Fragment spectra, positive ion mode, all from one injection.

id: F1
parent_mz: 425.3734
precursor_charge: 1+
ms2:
- [81.0704, 2]
- [83.0861, 2]
- [87.0446, 2]
- [89.0602, 51]
- [91.0547, 2]
- [93.0703, 7, "C7H9+"]
- [95.0496, 2]
- [95.0860, 3]
- [97.1016, 2]
- [107.0858, 2]
- [109.1015, 2]
- [119.0494, 1]
- [119.0858, 1]
- [121.0650, 47, "C8H9O+"]
- [121.1013, 2]
- [133.0860, 33]
- [135.0807, 2]
- [135.1168, 2]
- [147.0804, 7, "C10H11O+"]
- [149.0960, 2]
- [149.1324, 1]
- [159.1165, 1]
- [163.1117, 1]
- [165.0910, 28, "C10H13O2+"]
- [177.1122, 5]
- [177.1274, 1]
- [209.1171, 10, "C12H17O3+"]
- [227.1273, 2]
- [233.1898, 11, "C16H25O+"]
- [239.1484, 1]
- [271.1534, 2]
- [277.2159, 9]
- [315.1799, 29]
- [322.3102, 100, "C21H40NO+"]
- [323.3134, 29]
- [324.3164, 2]
ID: Ion C25H49N2O3+, likely [M+H]+ of C25H48N2O3; structure open. Class: Carboxylic acids and derivatives. (p = 0.81). Retention 317 s.
Ranked candidates: CCCCCCCCC=CCCCCCCCC(=O)NCCC[N+](C)(C)CC(=O)[O-] as [M+H]+ 38%; CCCCCCCCC=CCCCCCCCC(=O)NCCC[N+](C)(C)CC(=O)O as [M]+ 12%; other 50%

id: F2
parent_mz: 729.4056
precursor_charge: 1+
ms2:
- [80.0550, 1]
- [81.0705, 1]
- [83.0861, 2]
- [85.1018, 4, "C6H13+"]
- [87.0446, 5, "C4H7O2+"]
- [89.0603, 24, "C4H9O2+"]
- [90.0636, 1]
- [95.0861, 2]
- [97.1016, 2]
- [102.0680, 2]
- [107.0859, 1]
- [109.1015, 2]
- [117.0913, 2]
- [124.0806, 1]
- [125.0962, 2]
- [131.0704, 1]
- [133.0860, 15, "C6H13O3+"]
- [177.1122, 5, "C8H17O4+"]
- [189.1120, 2]
- [227.1273, 3]
- [283.2629, 8, "C18H35O2+"]
- [284.2663, 2]
- [605.4233, 10, "C30H62NaO10+"]
- [606.4274, 2]
- [649.4496, 100, "C32H66NaO11+ (loss of SO3)"]
- [650.4528, 43]
- [651.4558, 7]
ID: [M+Na]+ of C32H66O14S; a weak lead is CCCCCCCCCCCCOCCOCCOCCOCCOCCOCCOCCOCCOCCOCCOS(=O)(=O)O or something close to it. (p = 0.68). Retention 327 s.
Ranked candidates for C32H66O14S [M+Na]+: CCCCCCCCCCCCOCCOCCOCCOCCOCCOCCOCCOCCOCCOCCOS(=O)(=O)O 68%; other 32%

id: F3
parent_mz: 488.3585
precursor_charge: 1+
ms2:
- [85.1018, 2]
- [87.0446, 7, "C4H7O2+"]
- [89.0602, 100]
- [90.0635, 5]
- [93.0703, 6, "C7H9+"]
- [119.0492, 2]
- [121.0650, 51, "C8H9O+"]
- [122.0683, 5]
- [133.0860, 63]
- [134.0894, 6]
- [135.0808, 2]
- [147.0804, 12, "C10H11O+"]
- [148.0837, 2]
- [149.0960, 4, "C10H13O+"]
- [163.1115, 2]
- [165.0910, 41, "C10H13O2+"]
- [166.0944, 5]
- [167.1069, 2]
- [177.1123, 18]
- [191.1064, 3]
- [209.1172, 12, "C12H17O3+"]
- [210.1202, 2]
- [221.1381, 2]
- [233.1898, 24, "C16H25O+"]
- [234.1933, 5]
- [239.1482, 2]
- [271.1539, 4]
- [277.2160, 30]
- [278.2194, 8]
- [315.1798, 3]
- [321.2419, 4]
- [359.2061, 49, "C18H31O7+"]
- [360.2093, 12]
- [471.3313, 27, "C26H47O7+ (loss of NH3)"]
- [472.3350, 12]
- [488.3568, 3, "precursor"]
ID: Likely CC(C)(C)CC(C)(C)c1ccc(OCCOCCOCCOCCOCCOCCO)cc1 (C26H46O7, [M+NH4]+). (p = 0.77). Retention 318 s.
Ranked candidates for C26H46O7 [M+NH4]+: CC(C)(C)CC(C)(C)c1ccc(OCCOCCOCCOCCOCCOCCO)cc1 77%; other 23%

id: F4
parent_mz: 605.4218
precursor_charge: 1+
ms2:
- [80.0551, 2]
- [81.0704, 1, "C6H9+"]
- [83.0860, 1, "C6H11+"]
- [85.1017, 1, "C6H13+"]
- [87.0446, 3, "C4H7O2+"]
- [89.0602, 12, "C4H9O2+"]
- [90.0635, 1]
- [93.0704, 1, "C7H9+"]
- [95.0495, 1, "C6H7O+"]
- [95.0860, 2, "C7H11+"]
- [97.1016, 1, "C7H13+"]
- [102.0680, 2]
- [103.0394, 1, "C4H7O3+"]
- [105.0702, 1, "C8H9+"]
- [107.0860, 1, "C8H11+"]
- [109.0651, 1, "C7H9O+"]
- [109.1015, 1, "C8H13+"]
- [117.0913, 1, "C6H13O2+"]
- [119.0859, 1, "C9H11+"]
- [121.0650, 1, "C8H9O+"]
- [121.1014, 1, "C9H13+"]
- [123.0808, 1]
- [123.1172, 1, "C9H15+"]
- [124.0808, 1]
- [125.0963, 1, "C8H13O+"]
- [131.0704, 1, "C6H11O3+"]
- [133.0860, 7, "C6H13O3+"]
- [135.0806, 1, "C9H11O+"]
- [145.1011, 1, "C11H13+"]
- [146.0940, 1]
- [149.0963, 1, "C10H13O+"]
- [177.1123, 2, "C8H17O4+"]
- [221.1368, 1]
- [283.2629, 6, "C18H35O2+"]
- [284.2663, 1]
- [605.4236, 100, "precursor"]
ID: Ion C30H62NaO10+, likely [M+Na]+ of C30H62O10; structure open. Class: Organooxygen compounds. This ion alone may not settle the call. (p = 0.89). Retention 327 s.

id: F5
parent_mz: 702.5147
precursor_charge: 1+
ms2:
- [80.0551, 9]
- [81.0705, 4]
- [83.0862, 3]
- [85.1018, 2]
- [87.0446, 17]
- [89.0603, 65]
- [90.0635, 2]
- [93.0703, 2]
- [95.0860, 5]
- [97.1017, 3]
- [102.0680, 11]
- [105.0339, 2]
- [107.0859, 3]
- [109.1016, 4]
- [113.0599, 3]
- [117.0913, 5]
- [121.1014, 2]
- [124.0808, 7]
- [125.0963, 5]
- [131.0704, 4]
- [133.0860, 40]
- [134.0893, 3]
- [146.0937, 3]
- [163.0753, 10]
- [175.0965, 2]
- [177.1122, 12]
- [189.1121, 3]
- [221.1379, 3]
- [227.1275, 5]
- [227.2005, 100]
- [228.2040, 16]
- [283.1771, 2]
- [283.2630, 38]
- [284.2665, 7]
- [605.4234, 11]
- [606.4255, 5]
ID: Candidate ion formulas, none certain: C38H72NO10+, score 0.57. Under C38H72NO10+: fragment formulas: 283.2630 C18H35O2+, 227.2005 C14H27O2+, 227.1275 C12H19O4+, 163.0753 C10H11O2+, 125.0963 C8H13O+, 117.0913 C6H13O2+, 109.1016 C8H13+, 95.0860 C7H11+, 87.0446 C4H7O2+. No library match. Retention 322 s.

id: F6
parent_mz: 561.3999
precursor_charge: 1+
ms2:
- [80.0550, 1]
- [81.0705, 1, "C6H9+"]
- [83.0861, 1, "C6H11+"]
- [85.1018, 1, "C6H13+"]
- [87.0446, 1, "C4H7O2+"]
- [89.0602, 8, "C4H9O2+"]
- [93.0703, 1, "C7H9+"]
- [95.0497, 1, "C6H7O+"]
- [95.0860, 1, "C7H11+"]
- [97.1016, 1, "C7H13+"]
- [102.0680, 1]
- [105.0338, 4, "C7H5O+"]
- [107.0857, 1, "C8H11+"]
- [109.1014, 1, "C8H13+"]
- [111.0804, 1, "C7H11O+"]
- [119.0856, 1, "C9H11+"]
- [121.0650, 1, "C8H9O+"]
- [121.1013, 1, "C9H13+"]
- [124.0808, 1]
- [125.0961, 2, "C8H13O+"]
- [127.0755, 1, "C7H11O2+"]
- [133.0860, 4, "C6H13O3+"]
- [135.0807, 1, "C9H11O+"]
- [149.0597, 9, "C9H9O2+"]
- [149.0957, 1, "C10H13O+"]
- [150.0632, 1]
- [163.0753, 11, "C10H11O2+"]
- [164.0788, 1]
- [177.1122, 1, "C8H17O4+"]
- [189.1120, 1, "C9H17O4+"]
- [193.0859, 2, "C11H13O3+"]
- [227.1278, 2, "C12H19O4+"]
- [228.1315, 1]
- [283.2624, 2, "C18H35O2+"]
- [365.1589, 1]
- [561.3975, 100, "precursor"]
ID: Ion formula probably C28H58NaO9+. This ion alone may not settle the call. (p = 0.65). Retention 323 s.

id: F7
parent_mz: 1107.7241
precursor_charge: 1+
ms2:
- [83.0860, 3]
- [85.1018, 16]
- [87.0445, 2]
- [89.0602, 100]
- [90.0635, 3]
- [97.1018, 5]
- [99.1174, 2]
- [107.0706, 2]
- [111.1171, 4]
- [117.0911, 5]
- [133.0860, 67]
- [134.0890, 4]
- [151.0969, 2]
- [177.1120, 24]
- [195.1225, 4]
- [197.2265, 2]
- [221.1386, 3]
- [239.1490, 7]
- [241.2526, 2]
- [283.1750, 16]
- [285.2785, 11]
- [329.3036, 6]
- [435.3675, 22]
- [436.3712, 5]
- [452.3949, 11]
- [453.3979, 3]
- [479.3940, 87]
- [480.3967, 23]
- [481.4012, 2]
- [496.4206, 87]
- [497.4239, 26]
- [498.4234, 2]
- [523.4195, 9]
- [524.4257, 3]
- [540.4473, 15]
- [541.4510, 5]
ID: Fragments with one fitting formula: 133.0860 C6H13O3+, 97.1018 C7H13+, 89.0602 C4H9O2+, 85.1018 C6H13+. Formula: undetermined. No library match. Retention 361 s.

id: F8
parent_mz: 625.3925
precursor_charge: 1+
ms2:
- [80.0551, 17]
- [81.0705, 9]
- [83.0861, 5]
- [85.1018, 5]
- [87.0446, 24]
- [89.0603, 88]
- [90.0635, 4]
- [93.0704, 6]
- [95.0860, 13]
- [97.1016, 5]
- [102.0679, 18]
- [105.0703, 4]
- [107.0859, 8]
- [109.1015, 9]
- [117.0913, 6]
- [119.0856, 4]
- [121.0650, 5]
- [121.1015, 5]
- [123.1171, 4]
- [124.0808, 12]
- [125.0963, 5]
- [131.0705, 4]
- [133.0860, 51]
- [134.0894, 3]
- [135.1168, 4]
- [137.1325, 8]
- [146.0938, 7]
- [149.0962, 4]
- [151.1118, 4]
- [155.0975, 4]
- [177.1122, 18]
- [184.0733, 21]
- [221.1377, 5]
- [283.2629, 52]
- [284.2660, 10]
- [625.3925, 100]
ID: Fragments with one fitting formula: 137.1325 C10H17+, 133.0860 C6H13O3+, 131.0705 C6H11O3+, 125.0963 C8H13O+, 121.1015 C9H13+, 121.0650 C8H9O+, 117.0913 C6H13O2+, 109.1015 C8H13+, 107.0859 C8H11+, 97.1016 C7H13+, 95.0860 C7H11+, 93.0704 C7H9+, 89.0603 C4H9O2+, 87.0446 C4H7O2+, 85.1018 C6H13+, 83.0861 C6H11+, 81.0705 C6H9+. Candidate ion formulas, none certain: C34H57O10+, score 0.13; C32H58NaO10+, score 0.10. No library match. Retention 322 s.

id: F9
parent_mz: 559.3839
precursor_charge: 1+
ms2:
- [87.0446, 16, "C4H7O2+"]
- [89.0602, 100, "C4H9O2+"]
- [90.0635, 5]
- [91.0547, 2]
- [93.0704, 5, "C7H9+"]
- [119.0494, 2]
- [119.0859, 2]
- [121.0650, 35, "C8H9O+"]
- [122.0683, 3]
- [131.0704, 4]
- [133.0860, 63, "C6H13O3+"]
- [134.0894, 5]
- [135.0804, 3]
- [135.1167, 2]
- [147.0804, 15, "C10H11O+"]
- [149.0961, 6, "C10H13O+"]
- [159.1168, 2]
- [163.1116, 3]
- [165.0910, 21, "C10H13O2+"]
- [166.0942, 3]
- [167.1066, 2]
- [175.0964, 2]
- [177.1123, 15, "C8H17O4+"]
- [177.1272, 2]
- [178.1161, 2]
- [191.1064, 3]
- [209.1171, 7, "C12H17O3+"]
- [221.1387, 2]
- [233.1898, 27, "C16H25O+"]
- [234.1934, 5]
- [259.2055, 2]
- [277.2160, 33, "C18H29O2+"]
- [278.2192, 7]
- [321.2423, 4]
- [403.2332, 2]
- [447.2579, 3]
ID: [M+H]+ of C30H54O9; a weak lead is Anapoe-X-114, CC(C)(C)CC(C)(C)c1ccc(OCCOCCOCCOCCOCCOCCOCCOCCO)cc1 or something close to it. Class: Benzene and substituted derivatives. (p = 0.51). Retention 317 s.
Ranked candidates for C30H54O9 [M+H]+: Anapoe-X-114, CC(C)(C)CC(C)(C)c1ccc(OCCOCCOCCOCCOCCOCCOCCOCCO)cc1 41%; other 59%

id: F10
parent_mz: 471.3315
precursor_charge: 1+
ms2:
- [87.0446, 8, "C4H7O2+"]
- [89.0602, 100]
- [90.0635, 6]
- [91.0546, 3]
- [93.0704, 10, "C7H9+"]
- [95.0496, 2]
- [107.0858, 3]
- [119.0493, 4]
- [119.0858, 3]
- [121.0650, 69, "C8H9O+"]
- [122.0683, 7]
- [133.0860, 63]
- [134.0894, 5]
- [135.0805, 3]
- [135.1168, 2]
- [147.0804, 15, "C10H11O+"]
- [149.0963, 4, "C10H13O+"]
- [159.1167, 2]
- [163.1116, 3]
- [165.0910, 43, "C10H13O2+"]
- [166.0943, 6]
- [177.1123, 15]
- [177.1272, 2]
- [191.1069, 2]
- [209.1171, 14, "C12H17O3+"]
- [210.1209, 2]
- [233.1898, 25, "C16H25O+"]
- [234.1930, 6]
- [271.1534, 4]
- [277.2160, 30, "C18H29O2+"]
- [278.2193, 7]
- [315.1802, 4, "C16H27O6+"]
- [321.2421, 3]
- [359.2061, 24, "C18H31O7+"]
- [360.2094, 7]
- [471.3336, 4, "precursor"]
ID: Likely CC(C)(C)CC(C)(C)c1ccc(OCCOCCOCCOCCOCCOCCO)cc1 (C26H46O7, [M+H]+). Class: Benzene and substituted derivatives. (p = 0.71). Retention 317 s.
Ranked candidates for C26H46O7 [M+H]+: CC(C)(C)CC(C)(C)c1ccc(OCCOCCOCCOCCOCCOCCO)cc1 71%; other 29%

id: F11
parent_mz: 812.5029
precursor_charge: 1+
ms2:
- [81.0705, 2]
- [83.0861, 2]
- [85.1018, 15, "C6H13+"]
- [87.0447, 12, "C4H7O2+"]
- [89.0603, 100, "C4H9O2+"]
- [90.0635, 4]
- [95.0861, 3]
- [97.1017, 5, "C7H13+"]
- [99.1173, 3]
- [107.0706, 2]
- [107.0857, 2]
- [109.1016, 2]
- [111.1171, 3]
- [113.1327, 2]
- [117.0913, 10, "C6H13O2+"]
- [131.0705, 4]
- [133.0860, 59, "C6H13O3+"]
- [134.0893, 4]
- [161.1173, 3]
- [169.1950, 2]
- [175.0968, 3]
- [177.1122, 20, "C8H17O4+"]
- [178.1155, 2]
- [213.2211, 2]
- [221.1382, 5, "C10H21O5+"]
- [257.2474, 8, "C16H33O2+"]
- [283.1759, 3]
- [283.2629, 8, "C18H35O2+"]
- [284.2657, 2]
- [301.2736, 5, "C18H37O3+"]
- [447.3461, 2]
- [715.5205, 9, "C36H75O13+ (loss of H3NO3S)"]
- [716.5405, 9]
- [717.5507, 2]
- [732.5463, 16]
- [733.5502, 8]
ID: [M+NH4]+ of C36H74O16S; a weak lead is CCCCCCCCCCCCOCCOCCOCCOCCOCCOCCOCCOCCOCCOCCOCCOCCOS(=O)(=O)O or something close to it. (p = 0.54). Retention 327 s.
Ranked candidates for C36H74O16S [M+NH4]+: CCCCCCCCCCCCOCCOCCOCCOCCOCCOCCOCCOCCOCCOCCOCCOCCOS(=O)(=O)O 54%; other 46%

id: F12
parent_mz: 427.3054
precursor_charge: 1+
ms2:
- [87.0446, 4]
- [89.0602, 100]
- [90.0636, 6]
- [91.0547, 4]
- [93.0703, 13, "C7H9+"]
- [95.0495, 3]
- [107.0859, 2]
- [119.0495, 3]
- [119.0859, 2]
- [121.0650, 97, "C8H9O+"]
- [122.0683, 9]
- [133.0860, 64]
- [134.0893, 5]
- [135.0804, 3]
- [135.1170, 2]
- [147.0804, 15, "C10H11O+"]
- [148.0840, 2]
- [149.0961, 3]
- [159.1167, 2]
- [163.1120, 2]
- [165.0909, 53, "C10H13O2+"]
- [166.0944, 6]
- [177.1123, 8]
- [177.1275, 2]
- [209.1171, 19, "C12H17O3+"]
- [210.1204, 3]
- [227.1274, 4, "C12H19O4+"]
- [233.1898, 21, "C16H25O+"]
- [234.1927, 4]
- [271.1537, 4, "C14H23O5+"]
- [277.2158, 17, "C18H29O2+"]
- [278.2193, 5]
- [315.1799, 47, "C16H27O6+"]
- [316.1832, 11]
- [323.3130, 4]
- [427.3075, 3, "precursor"]
ID: Likely CC(C)(C)CC(C)(C)c1ccc(OCCOCCOCCOCCOCCO)cc1 (C24H42O6, [M+H]+). Class: Benzene and substituted derivatives. (p = 0.71). Retention 319 s.
Ranked candidates for C24H42O6 [M+H]+: CC(C)(C)CC(C)(C)c1ccc(OCCOCCOCCOCCOCCO)cc1 71%; CCCCCC(C)(C)c1ccc(OCCOCCOCCOCCOCCO)cc1 3%; other 26%

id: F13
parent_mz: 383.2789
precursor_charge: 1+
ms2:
- [81.0705, 3]
- [83.0861, 2]
- [87.0445, 2]
- [89.0602, 69]
- [90.0634, 4]
- [91.0546, 3]
- [93.0703, 14, "C7H9+"]
- [95.0495, 4, "C6H7O+"]
- [95.0860, 4, "C7H11+"]
- [97.1016, 2]
- [103.0545, 2]
- [107.0858, 2]
- [109.1015, 7, "C8H13+"]
- [119.0493, 3]
- [119.0858, 2]
- [121.0650, 100, "C8H9O+"]
- [121.1009, 2]
- [122.0683, 10]
- [125.0963, 2]
- [133.0860, 33]
- [134.0892, 2]
- [139.0754, 2]
- [147.0805, 9, "C10H11O+"]
- [149.0964, 2]
- [165.0910, 56, "C10H13O2+"]
- [166.0945, 8]
- [177.1123, 7]
- [183.1016, 5, "C10H15O3+"]
- [209.1171, 15, "C12H17O3+"]
- [210.1205, 2]
- [227.1275, 4]
- [233.1898, 8, "C16H25O+"]
- [234.1935, 2]
- [271.1538, 78, "C14H23O5+"]
- [272.1571, 15]
- [277.2161, 6, "C18H29O2+"]
ID: Likely Triton X-45(n=4), CC(C)(C)CC(C)(C)c1ccc(OCCOCCOCCOCCO)cc1 (C22H38O5, [M+H]+). Class: Benzene and substituted derivatives. (p = 0.75). Retention 318 s.
Ranked candidates for C22H38O5 [M+H]+: Triton X-45(n=4), CC(C)(C)CC(C)(C)c1ccc(OCCOCCOCCOCCO)cc1 75%; other 25%

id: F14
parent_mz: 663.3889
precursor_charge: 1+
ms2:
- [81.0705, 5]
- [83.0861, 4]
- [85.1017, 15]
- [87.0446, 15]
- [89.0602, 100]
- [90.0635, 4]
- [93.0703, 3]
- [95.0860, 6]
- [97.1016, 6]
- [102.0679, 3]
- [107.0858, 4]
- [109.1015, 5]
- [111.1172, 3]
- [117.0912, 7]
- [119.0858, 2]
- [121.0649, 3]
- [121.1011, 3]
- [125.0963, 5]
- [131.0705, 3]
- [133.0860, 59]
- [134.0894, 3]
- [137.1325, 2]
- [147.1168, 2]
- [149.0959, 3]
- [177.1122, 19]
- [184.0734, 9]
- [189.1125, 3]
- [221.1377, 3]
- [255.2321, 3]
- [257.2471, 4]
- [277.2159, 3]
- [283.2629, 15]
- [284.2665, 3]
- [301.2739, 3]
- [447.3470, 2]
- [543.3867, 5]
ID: Candidate ion formulas, none certain: C40H55O8+, score 0.63. If right, neutral C40H54O8, [M+H]+. Under C40H55O8+: fragments: 283.2629 C18H35O2+, 257.2471 C16H33O2+, 125.0963 C8H13O+, 117.0912 C6H13O2+, 109.1015 C8H13+, 107.0858 C8H11+, 97.1016 C7H13+, 95.0860 C7H11+, 87.0446 C4H7O2+, 85.1017 C6H13+, 83.0861 C6H11+, 81.0705 C6H9+. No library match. Retention 328 s.

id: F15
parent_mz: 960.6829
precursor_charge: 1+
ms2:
- [79.0556, 2]
- [81.0704, 6, "C6H9+"]
- [83.0861, 4]
- [85.0773, 1]
- [87.0447, 7, "C4H7O2+"]
- [89.0602, 36, "C4H9O2+"]
- [90.0643, 1]
- [93.0714, 2]
- [95.0870, 5]
- [97.0662, 1]
- [97.1016, 3]
- [99.0456, 1]
- [107.0717, 2]
- [107.0870, 2]
- [109.1016, 3]
- [117.0912, 3]
- [119.0872, 1]
- [121.1028, 2]
- [125.0974, 1]
- [131.0720, 2]
- [133.0860, 23, "C6H13O3+"]
- [135.1187, 2]
- [175.0988, 1]
- [177.1124, 6, "C8H17O4+"]
- [283.2682, 4]
- [307.2630, 3]
- [309.2786, 100, "C20H37O2+"]
- [310.2820, 22]
- [311.2925, 4]
- [335.3006, 1]
- [353.3050, 3]
- [761.0030, 1]
ID: Ion formula probably C48H98NO17+. This ion alone may not settle the call. (p = 0.58). Retention 351 s.

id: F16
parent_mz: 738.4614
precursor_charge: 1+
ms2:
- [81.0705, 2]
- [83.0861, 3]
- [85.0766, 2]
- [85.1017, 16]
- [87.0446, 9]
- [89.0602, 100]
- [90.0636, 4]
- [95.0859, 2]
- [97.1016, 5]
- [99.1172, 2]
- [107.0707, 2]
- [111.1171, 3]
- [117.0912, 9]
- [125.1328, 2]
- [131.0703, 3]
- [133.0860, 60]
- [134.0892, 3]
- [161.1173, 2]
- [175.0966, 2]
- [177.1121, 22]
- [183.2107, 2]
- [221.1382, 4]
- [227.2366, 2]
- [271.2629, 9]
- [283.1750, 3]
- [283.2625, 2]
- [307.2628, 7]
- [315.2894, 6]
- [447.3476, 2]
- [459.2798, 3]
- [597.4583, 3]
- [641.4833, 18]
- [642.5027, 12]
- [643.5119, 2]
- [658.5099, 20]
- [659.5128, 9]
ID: Fragments with one fitting formula: 133.0860 C6H13O3+, 117.0912 C6H13O2+, 97.1016 C7H13+, 89.0602 C4H9O2+, 87.0446 C4H7O2+, 85.1017 C6H13+. Formula: undetermined. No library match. Retention 345 s.

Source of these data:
Species: Homo sapiens
Acquired on: Q Exactive
Preparation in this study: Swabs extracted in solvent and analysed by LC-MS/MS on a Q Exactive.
This injection: area: right; material: skin swab
Data set: MS Group 3 through 3
Repository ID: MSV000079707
